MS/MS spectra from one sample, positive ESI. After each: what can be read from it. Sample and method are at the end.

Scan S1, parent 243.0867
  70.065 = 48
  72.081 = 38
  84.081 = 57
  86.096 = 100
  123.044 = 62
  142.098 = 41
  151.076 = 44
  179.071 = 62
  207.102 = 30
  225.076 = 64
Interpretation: Ion formula probably C12H11N4O2+. The call may need more than this one scan. RT 1.1 min.

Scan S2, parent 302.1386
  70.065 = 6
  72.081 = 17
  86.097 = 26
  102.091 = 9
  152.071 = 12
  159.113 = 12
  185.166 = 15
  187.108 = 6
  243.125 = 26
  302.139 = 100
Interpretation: Ion formula probably C17H20NO4+. This scan alone may not settle the call. RT 0.8 min.
Annotated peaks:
  70.065 C4H8N+
  72.081 C4H10N+
  86.097 C5H12N+
  102.091 C5H12NO+
  152.071 C8H10NO2+
  243.125 C15H17NO2+•
  302.139 precursor

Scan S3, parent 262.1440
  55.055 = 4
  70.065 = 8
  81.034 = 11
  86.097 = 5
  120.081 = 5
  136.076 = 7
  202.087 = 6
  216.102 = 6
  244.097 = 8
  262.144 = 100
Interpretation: C15H20NO3+; most likely C15H19NO3 as [M+H]+. No structure assigned. RT 0.8 min.
Annotated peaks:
  55.055 C4H7+
  70.065 C4H8N+
  81.034 C5H5O+
  86.097 C5H12N+
  120.081 C8H10N+
  136.076 C8H10NO+
  202.087 C12H12NO2+ loss of C3H8O
  216.102 C13H14NO2+ loss of C2H6O
  262.144 precursor

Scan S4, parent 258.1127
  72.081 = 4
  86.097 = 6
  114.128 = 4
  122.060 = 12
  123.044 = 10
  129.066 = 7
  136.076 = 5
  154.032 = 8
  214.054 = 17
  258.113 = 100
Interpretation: Ion formula probably C15H16NO3+. RT 1.0 min.

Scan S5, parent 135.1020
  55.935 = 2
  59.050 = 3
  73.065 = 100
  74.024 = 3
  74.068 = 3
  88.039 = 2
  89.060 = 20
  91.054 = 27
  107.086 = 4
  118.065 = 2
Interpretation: [M+H]+ of C6H14O3, probably 2-(2-Ethoxyethoxy)ethanol, CCOCCOCCO. Class: Organooxygen compounds. RT 0.8 min.
Annotated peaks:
  73.065 C4H9O+ from *CCOCC
  89.060 C4H9O2+ loss of C2H6O
Chance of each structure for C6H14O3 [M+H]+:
  2-(2-Ethoxyethoxy)ethanol, CCOCCOCCO 0.78
  other 0.22

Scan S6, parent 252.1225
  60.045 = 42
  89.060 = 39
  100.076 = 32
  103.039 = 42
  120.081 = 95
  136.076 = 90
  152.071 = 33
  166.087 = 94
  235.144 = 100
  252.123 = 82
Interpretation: Ion formula probably C13H18NO4+. RT 1.0 min.
Annotated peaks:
  60.045 C2H6NO+
  89.060 C4H9O2+
  100.076 C5H10NO+
  103.039 C4H7O3+
  120.081 C8H10N+
  136.076 C8H10NO+
  152.071 C8H10NO2+
  166.087 C9H12NO2+ loss of C4H6O2
  252.123 precursor

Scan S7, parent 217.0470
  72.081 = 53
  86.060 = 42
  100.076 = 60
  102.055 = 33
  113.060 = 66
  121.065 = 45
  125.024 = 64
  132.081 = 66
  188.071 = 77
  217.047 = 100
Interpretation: Small ions: 125.024 C6H5O3+, 121.065 C8H9O+, 113.060 C6H9O2+, 102.055 C4H8NO2+, 100.076 C5H10NO+, 86.060 C4H8NO+, 72.081 C4H10N+. RT 1.1 min.

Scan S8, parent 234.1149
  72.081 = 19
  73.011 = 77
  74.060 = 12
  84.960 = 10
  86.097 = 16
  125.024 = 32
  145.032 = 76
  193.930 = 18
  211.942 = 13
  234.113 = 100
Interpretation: Small ions: 86.097 C5H12N+, 74.060 C3H8NO+, 72.081 C4H10N+. RT 0.8 min.

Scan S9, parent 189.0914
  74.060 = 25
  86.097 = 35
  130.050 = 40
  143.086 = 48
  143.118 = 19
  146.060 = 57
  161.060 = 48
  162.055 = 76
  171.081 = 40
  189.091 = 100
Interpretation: Precursor loses H2O to 171.081, C2H4 to 161.060, CH2O2 to 143.086. Small ions: 143.086 C11H11+, 86.097 C5H12N+. RT 0.8 min.

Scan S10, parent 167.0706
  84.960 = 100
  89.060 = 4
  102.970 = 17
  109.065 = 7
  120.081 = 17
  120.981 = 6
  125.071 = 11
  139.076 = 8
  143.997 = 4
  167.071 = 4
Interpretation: Small ions: 139.076 C8H11O2+, 125.071 C6H9N2O+, 109.065 C7H9O+. RT 1.0 min.

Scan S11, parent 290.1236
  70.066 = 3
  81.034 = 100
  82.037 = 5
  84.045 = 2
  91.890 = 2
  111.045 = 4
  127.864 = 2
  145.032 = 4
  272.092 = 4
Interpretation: Candidate ion formulas, none certain: C12H20NO7+, score 0.82. Under C12H20NO7+: fragment formulas: 111.045 C6H7O2+, 81.034 C5H5O+. RT 1.1 min.

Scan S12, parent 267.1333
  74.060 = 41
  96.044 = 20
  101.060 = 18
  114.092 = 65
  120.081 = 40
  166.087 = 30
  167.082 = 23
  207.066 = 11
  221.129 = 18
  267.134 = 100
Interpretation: [M+H]+ of C13H18N2O4; a weak lead is H-Thr-Phe-OH, CC(O)C(N)C(=O)NC(Cc1ccccc1)C(=O)O or something close to it. Class: Carboxylic acids and derivatives. RT 1.1 min.
Annotated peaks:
  74.060 C3H8NO+
  96.044 C5H6NO+
  101.060 C5H9O2+
  114.092 C6H12NO+
  120.081 C8H10N+
  166.087 C9H12NO2+
  167.082 C8H11N2O2+
  207.066 C11H11O4+ loss of C2H8N2
  221.129 C12H17N2O2+ loss of CH2O2
  267.134 precursor
Chance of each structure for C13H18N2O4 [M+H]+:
  H-Thr-Phe-OH, CC(O)C(N)C(=O)NC(Cc1ccccc1)C(=O)O 0.32
  COCC(N)C(=O)NC(Cc1ccccc1)C(=O)O 0.06
  other 0.62

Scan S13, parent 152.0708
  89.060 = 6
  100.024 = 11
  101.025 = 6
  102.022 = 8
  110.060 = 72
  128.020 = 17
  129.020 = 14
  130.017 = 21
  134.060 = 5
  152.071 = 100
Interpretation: [M+H]+ of C8H9NO2, probably Acetaminophen, CC(=O)Nc1ccc(O)cc1. RT 1.1 min.
Annotated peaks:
  110.060 C6H8NO+ loss of C2H2O
  134.060 C8H8NO+ loss of H2O
  152.071 precursor
Chance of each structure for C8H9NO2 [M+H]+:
  Acetaminophen, CC(=O)Nc1ccc(O)cc1 0.78
  other 0.22

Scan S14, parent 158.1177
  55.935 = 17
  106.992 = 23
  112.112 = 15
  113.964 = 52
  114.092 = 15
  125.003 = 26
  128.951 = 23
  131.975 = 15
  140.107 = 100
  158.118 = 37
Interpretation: Composition C8H16NO2+; not identified further. Some main peaks are unassigned, so the spectrum may be mixed. RT 1.0 min.

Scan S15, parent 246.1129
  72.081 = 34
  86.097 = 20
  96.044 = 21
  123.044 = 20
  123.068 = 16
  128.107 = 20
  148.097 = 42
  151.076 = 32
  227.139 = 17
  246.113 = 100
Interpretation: Ion formula probably C14H16NO3+. RT 0.9 min.
Annotated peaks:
  72.081 C4H10N+
  96.044 C5H6NO+
  123.044 C7H7O2+
  123.068 C7H9NO+•
  151.076 C9H11O2+ loss of C5H5NO
  246.113 precursor
